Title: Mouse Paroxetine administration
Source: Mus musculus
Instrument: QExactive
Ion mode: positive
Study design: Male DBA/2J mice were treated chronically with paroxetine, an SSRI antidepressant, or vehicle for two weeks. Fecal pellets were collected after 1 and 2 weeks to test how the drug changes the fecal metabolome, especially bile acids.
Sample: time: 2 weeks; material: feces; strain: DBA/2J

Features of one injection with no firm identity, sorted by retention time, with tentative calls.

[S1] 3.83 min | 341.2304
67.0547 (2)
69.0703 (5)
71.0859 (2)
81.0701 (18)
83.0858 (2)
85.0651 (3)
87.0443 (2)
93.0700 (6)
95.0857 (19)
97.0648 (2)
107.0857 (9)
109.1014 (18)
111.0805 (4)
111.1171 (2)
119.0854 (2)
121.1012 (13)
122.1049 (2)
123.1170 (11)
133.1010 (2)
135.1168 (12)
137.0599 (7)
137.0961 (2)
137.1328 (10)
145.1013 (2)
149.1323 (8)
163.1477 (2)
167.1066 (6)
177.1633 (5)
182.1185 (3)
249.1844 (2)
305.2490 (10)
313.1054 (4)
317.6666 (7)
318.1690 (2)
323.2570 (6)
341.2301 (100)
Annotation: Low-mass fragments fit 163.1477 C12H19+, 149.1323 C11H17+, 145.1013 C11H13+, 137.1328 C10H17+, 135.1168 C10H15+, 133.1010 C10H13+, 123.1170 C9H15+, 121.1012 C9H13+, 119.0854 C9H11+, 111.1171 C8H15+, 109.1014 C8H13+, 107.0857 C8H11+, 95.0857 C7H11+, 93.0700 C7H9+, 87.0443 C4H7O2+, 83.0858 C6H11+, 81.0701 C6H9+, 71.0859 C5H11+, 69.0703 C5H9+, 67.0547 C5H7+. Candidate ion formulas, none certain: C19H33O5+ (80% of fragment height). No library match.

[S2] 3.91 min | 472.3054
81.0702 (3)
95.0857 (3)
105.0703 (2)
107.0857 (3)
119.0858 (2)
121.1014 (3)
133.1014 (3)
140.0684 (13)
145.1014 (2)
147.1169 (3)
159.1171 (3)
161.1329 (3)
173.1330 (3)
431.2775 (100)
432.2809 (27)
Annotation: Candidate ion formulas, none certain: C28H42NO5+ (80% of fragment height). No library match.

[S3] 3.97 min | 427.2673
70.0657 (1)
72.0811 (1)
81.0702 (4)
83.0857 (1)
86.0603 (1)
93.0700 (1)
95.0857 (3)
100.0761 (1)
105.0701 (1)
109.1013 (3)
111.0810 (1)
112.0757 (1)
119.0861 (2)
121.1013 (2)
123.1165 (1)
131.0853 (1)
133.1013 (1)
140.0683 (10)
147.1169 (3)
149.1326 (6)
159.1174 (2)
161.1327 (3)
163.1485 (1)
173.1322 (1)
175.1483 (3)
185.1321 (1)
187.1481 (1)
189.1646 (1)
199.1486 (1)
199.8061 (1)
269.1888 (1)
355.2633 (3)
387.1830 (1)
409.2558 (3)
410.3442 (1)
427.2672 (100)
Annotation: Precursor loses H2O to 409.2558. Low-mass fragments fit 173.1322 C13H17+, 163.1485 C12H19+, 161.1327 C12H17+, 159.1174 C12H15+, 149.1326 C11H17+, 147.1169 C11H15+, 133.1013 C10H13+, 131.0853 C10H11+, 123.1165 C9H15+, 121.1013 C9H13+, 119.0861 C9H11+, 111.0810 C7H11O+, 109.1013 C8H13+, 105.0701 C8H9+, 95.0857 C7H11+, 93.0700 C7H9+, 86.0603 C4H8NO+, 83.0857 C6H11+, 81.0702 C6H9+, 72.0811 C4H10N+, 70.0657 C4H8N+. Formula: undetermined. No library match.

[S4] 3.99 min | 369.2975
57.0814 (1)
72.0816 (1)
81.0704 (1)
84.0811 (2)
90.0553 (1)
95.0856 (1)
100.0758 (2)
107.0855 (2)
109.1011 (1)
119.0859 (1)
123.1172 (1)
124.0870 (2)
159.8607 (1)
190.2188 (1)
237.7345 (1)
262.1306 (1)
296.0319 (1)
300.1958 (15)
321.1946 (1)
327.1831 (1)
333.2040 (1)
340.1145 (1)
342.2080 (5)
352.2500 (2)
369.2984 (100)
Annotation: Low-mass fragments fit 123.1172 C9H15+, 119.0859 C9H11+, 109.1011 C8H13+, 107.0855 C8H11+, 95.0856 C7H11+, 90.0553 C3H8NO2+, 84.0811 C5H10N+, 81.0704 C6H9+, 72.0816 C4H10N+. Formula: undetermined. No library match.

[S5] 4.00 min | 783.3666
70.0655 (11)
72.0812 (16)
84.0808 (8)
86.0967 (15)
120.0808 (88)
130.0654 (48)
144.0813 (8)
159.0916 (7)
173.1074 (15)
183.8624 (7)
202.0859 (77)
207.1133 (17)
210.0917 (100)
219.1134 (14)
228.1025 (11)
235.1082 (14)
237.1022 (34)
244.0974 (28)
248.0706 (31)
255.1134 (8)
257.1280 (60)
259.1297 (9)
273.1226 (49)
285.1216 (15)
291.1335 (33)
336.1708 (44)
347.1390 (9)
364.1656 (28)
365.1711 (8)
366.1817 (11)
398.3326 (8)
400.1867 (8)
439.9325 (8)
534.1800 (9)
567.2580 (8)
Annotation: Low-mass fragments fit 173.1074 C11H13N2+, 159.0916 C10H11N2+, 144.0813 C10H10N+, 130.0654 C9H8N+, 86.0967 C5H12N+, 84.0808 C5H10N+, 72.0812 C4H10N+, 70.0655 C4H8N+. Possible markers: 130.0654 (indole methylene). Formula: undetermined. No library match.

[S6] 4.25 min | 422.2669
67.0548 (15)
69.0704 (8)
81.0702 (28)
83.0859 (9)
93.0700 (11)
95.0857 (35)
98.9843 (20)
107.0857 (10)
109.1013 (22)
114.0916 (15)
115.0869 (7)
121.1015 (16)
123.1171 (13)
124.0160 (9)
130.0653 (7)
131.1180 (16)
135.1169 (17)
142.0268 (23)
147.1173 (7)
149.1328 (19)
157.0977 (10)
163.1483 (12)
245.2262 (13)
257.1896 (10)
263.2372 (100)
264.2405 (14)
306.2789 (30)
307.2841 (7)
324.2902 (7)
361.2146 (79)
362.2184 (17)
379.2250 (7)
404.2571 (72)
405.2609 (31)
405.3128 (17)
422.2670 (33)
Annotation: Precursor loses H2O to 404.2571. Low-mass fragments fit 163.1483 C12H19+, 149.1328 C11H17+, 147.1173 C11H15+, 135.1169 C10H15+, 130.0653 C9H8N+, 123.1171 C9H15+, 121.1015 C9H13+, 115.0869 C5H11N2O+, 109.1013 C8H13+, 107.0857 C8H11+, 95.0857 C7H11+, 93.0700 C7H9+, 83.0859 C6H11+, 81.0702 C6H9+, 69.0704 C5H9+, 67.0548 C5H7+. Candidate ion formulas, none certain: C22H36N3O5+ (88% of fragment height). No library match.

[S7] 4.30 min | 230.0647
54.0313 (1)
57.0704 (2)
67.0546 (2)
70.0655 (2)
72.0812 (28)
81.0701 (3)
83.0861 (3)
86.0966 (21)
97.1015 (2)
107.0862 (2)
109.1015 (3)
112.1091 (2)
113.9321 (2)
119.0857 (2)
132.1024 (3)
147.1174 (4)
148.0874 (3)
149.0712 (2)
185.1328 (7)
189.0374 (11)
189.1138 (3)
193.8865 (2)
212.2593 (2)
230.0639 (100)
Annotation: Low-mass fragments fit 72.0812 C4H10N+, 70.0655 C4H8N+, 67.0546 C5H7+, 57.0704 C4H9+. Candidate ion formulas, none certain: C13H12NOS+ (58% of fragment height). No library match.

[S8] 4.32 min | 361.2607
67.0547 (22) C5H7+
69.0702 (13) C5H9+
81.0701 (37) C6H9+
83.0858 (10) C6H11+
93.0701 (19) C7H9+
95.0856 (34) C7H11+
105.0702 (9) C8H9+
107.0857 (18) C8H11+
109.1014 (25) C8H13+
119.0857 (13) C9H11+
121.1013 (30) C9H13+
123.1169 (9) C9H15+
131.0855 (11) C10H11+
133.1012 (28) C10H13+
135.1166 (13) C10H15+
139.1121 (10) C9H15O+
145.1015 (14) C11H13+
147.1170 (16) C11H15+
149.0965 (19) C10H13O+
153.0911 (16) C9H13O2+
159.1180 (11) C12H15+
163.0760 (15) C10H11O2+
167.1071 (15) C10H15O2+
173.1171 (10) C9H17O3+
173.1328 (9) C13H17+
239.1797 (13)
247.2072 (12) C17H27O+
257.1901 (24) C18H25O+
265.2162 (11) C17H29O2+ loss of C2H8O4
275.2005 (96) C18H27O2+ loss of CH10O4
276.2036 (19)
289.2150 (14) C19H29O2+ loss of H8O4
293.2111 (100) C18H29O3+ loss of CH8O3
294.2141 (24)
307.2267 (24) C19H31O3+ loss of 3 H2O
325.2390 (17) C19H33O4+ loss of 2 H2O
Annotation: A weak lead: FA 18:1;O4 methyl ester, C19H36O6, [M+H]+.

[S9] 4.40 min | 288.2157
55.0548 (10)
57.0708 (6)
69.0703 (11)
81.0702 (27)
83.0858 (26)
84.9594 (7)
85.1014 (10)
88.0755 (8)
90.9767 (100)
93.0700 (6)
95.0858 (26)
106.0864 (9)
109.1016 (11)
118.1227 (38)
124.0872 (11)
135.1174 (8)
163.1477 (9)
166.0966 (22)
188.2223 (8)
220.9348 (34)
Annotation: Low-mass fragments fit 118.1227 C6H16NO+, 109.1016 C8H13+, 106.0864 C4H12NO2+, 95.0858 C7H11+, 88.0755 C4H10NO+, 85.1014 C6H13+, 83.0858 C6H11+, 81.0702 C6H9+, 69.0703 C5H9+, 57.0708 C4H9+, 55.0548 C4H7+. Formula: undetermined. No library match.

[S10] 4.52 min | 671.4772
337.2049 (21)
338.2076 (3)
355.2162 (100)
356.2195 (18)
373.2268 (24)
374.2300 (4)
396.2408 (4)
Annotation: Candidate ion formulas, none certain: C36H68N2O7P+ (100% of fragment height). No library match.

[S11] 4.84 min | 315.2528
57.0704 (10) C4H9+
67.0547 (52) C5H7+
69.0703 (20) C5H9+
71.0859 (41) C5H11+
81.0702 (89) C6H9+
83.0857 (16) C6H11+
85.1014 (40) C6H13+
91.0544 (12) C7H7+
93.0700 (18) C7H9+
95.0857 (89) C7H11+
97.1014 (10) C7H13+
99.0806 (36) C6H11O+
105.0337 (10) C7H5O+
107.0857 (15) C8H11+
109.1014 (38) C8H13+
113.0962 (44) C7H13O+
121.1014 (20) C9H13+
123.1170 (26) C9H15+
133.1012 (24) C10H13+
135.1169 (14) C10H15+
137.1326 (19) C10H17+
147.1170 (25) C11H15+
149.0600 (70)
149.1326 (20) C11H17+
151.1485 (8) C11H19+
159.1169 (8) C12H15+
161.1328 (13) C12H17+
163.1482 (13) C12H19+
165.1278 (11) C11H17O+
167.1433 (9) C11H19O+
173.1324 (13) C13H17+
187.1330 (8) C10H19O3+
243.2106 (12) C18H27+ loss of H8O4
261.2213 (20) C18H29O+ loss of 3 H2O
279.2318 (100) C18H31O2+ loss of 2 H2O
280.2354 (22)
Annotation: A weak lead: FA 18:1;O2, C18H34O4, [M+H]+.

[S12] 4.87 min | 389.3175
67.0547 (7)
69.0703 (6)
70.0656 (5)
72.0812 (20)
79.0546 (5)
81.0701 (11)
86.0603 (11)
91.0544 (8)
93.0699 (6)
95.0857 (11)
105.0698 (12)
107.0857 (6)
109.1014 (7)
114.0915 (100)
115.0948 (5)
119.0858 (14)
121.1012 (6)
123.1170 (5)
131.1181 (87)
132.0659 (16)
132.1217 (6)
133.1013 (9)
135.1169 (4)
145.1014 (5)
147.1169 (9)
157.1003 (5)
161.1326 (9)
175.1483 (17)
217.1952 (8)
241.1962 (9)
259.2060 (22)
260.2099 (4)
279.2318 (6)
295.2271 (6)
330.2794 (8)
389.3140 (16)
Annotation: Low-mass fragments fit 161.1326 C12H17+, 147.1169 C11H15+, 145.1014 C11H13+, 133.1013 C10H13+, 132.0659 C5H10NO3+, 121.1012 C9H13+, 119.0858 C9H11+, 109.1014 C8H13+, 107.0857 C8H11+, 105.0698 C8H9+, 95.0857 C7H11+, 93.0699 C7H9+, 91.0544 C7H7+, 86.0603 C4H8NO+, 81.0701 C6H9+, 72.0812 C4H10N+, 70.0656 C4H8N+, 69.0703 C5H9+, 67.0547 C5H7+. Candidate ion formulas, none certain: C24H41N2O2+ (95% of fragment height). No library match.

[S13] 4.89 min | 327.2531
67.0547 (19) C5H7+
69.0704 (19) C5H9+
71.0859 (28) C5H11+
81.0703 (23) C6H9+
83.0859 (16) C6H11+
89.0599 (29)
93.0700 (21) C7H9+
95.0857 (23) C7H11+
97.0648 (9) C6H9O+
97.1014 (14) C7H13+
98.9845 (17)
99.0806 (25) C6H11O+
107.0856 (16) C8H11+
109.1011 (22) C8H13+
119.0857 (10) C9H11+
121.1016 (10) C9H13+
123.1173 (9) C9H15+
125.0964 (10) C8H13O+
127.1117 (10) C8H15O+
133.0859 (16)
135.1167 (18) C10H15+
141.1274 (46) C9H17O+
147.1174 (9) C11H15+
151.1121 (13) C10H15O+
161.1327 (13) C12H17+
163.1120 (15) C11H15O+
169.1225 (24) C10H17O2+
185.0714 (35)
212.0820 (28)
213.0664 (35)
277.2162 (50) C18H29O2+ loss of CH6O2
278.2196 (11)
280.1443 (100)
281.1474 (37)
295.2266 (100) C18H31O3+ loss of CH4O
296.2299 (24)
Annotation: Likely formula C19H34O4 ([M+H]+, ion C19H35O4+).

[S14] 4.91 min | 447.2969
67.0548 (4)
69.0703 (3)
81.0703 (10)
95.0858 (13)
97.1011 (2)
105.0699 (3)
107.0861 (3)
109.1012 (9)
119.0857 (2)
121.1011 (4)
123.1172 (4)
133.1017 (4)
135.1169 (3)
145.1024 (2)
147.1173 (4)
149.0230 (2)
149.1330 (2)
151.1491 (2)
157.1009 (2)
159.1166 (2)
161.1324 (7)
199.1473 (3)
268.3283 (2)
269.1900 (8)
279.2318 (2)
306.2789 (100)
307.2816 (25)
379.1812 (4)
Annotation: Precursor loses C2H8NO4P to 306.2789. Low-mass fragments fit 161.1324 C12H17+, 109.1012 C8H13+, 95.0858 C7H11+, 81.0703 C6H9+. Candidate ion formulas, none certain: C24H39N4O4+ (87% of fragment height). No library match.

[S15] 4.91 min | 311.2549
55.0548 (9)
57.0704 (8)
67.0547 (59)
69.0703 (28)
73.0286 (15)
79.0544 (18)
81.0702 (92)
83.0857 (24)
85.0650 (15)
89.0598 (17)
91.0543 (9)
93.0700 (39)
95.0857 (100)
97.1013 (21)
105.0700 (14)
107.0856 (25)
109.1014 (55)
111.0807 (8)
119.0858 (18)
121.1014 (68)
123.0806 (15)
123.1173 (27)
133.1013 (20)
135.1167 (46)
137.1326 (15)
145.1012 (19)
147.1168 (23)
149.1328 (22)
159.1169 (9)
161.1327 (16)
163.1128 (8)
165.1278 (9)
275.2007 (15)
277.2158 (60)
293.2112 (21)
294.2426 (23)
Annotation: Low-mass fragments fit 109.1014 C8H13+, 107.0856 C8H11+, 105.0700 C8H9+, 97.1013 C7H13+, 95.0857 C7H11+, 93.0700 C7H9+, 91.0543 C7H7+, 89.0598 C4H9O2+, 83.0857 C6H11+, 81.0702 C6H9+, 79.0544 C6H7+, 73.0286 C3H5O2+, 69.0703 C5H9+, 67.0547 C5H7+, 57.0704 C4H9+, 55.0548 C4H7+. Possible markers: 89.0598 (polyethylene glycol unit). Formula: undetermined. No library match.

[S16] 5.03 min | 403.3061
67.0547 (20) C5H7+
69.0701 (16) C5H9+
71.0495 (33) C4H7O+
79.0546 (7) C6H7+
81.0702 (38) C6H9+
83.0859 (9) C6H11+
89.0598 (10)
93.0699 (12) C7H9+
95.0857 (47) C7H11+
97.1015 (8) C7H13+
107.0855 (11) C8H11+
109.1014 (30) C8H13+
113.0962 (7) C7H13O+
121.1017 (15) C9H13+
123.1170 (19) C9H15+
133.1014 (9) C10H13+
135.1170 (16) C10H15+
137.1328 (12) C10H17+
145.1013 (10) C11H13+
147.1175 (13) C11H15+
149.1327 (12) C11H17+
150.0588 (7)
159.1174 (8) C12H15+
161.1328 (12) C12H17+
173.1324 (8) C13H17+
175.1483 (7) C13H19+
187.1483 (7) C14H19+
243.2106 (14)
261.2210 (29)
279.2317 (100)
280.2348 (20)
297.2420 (62) C18H33O3+
298.2448 (11)
349.2752 (11) C22H37O3+ loss of 3 H2O
361.1747 (8)
365.2314 (8)
Annotation: Likely formula C22H42O6 ([M+H]+, ion C22H43O6+).
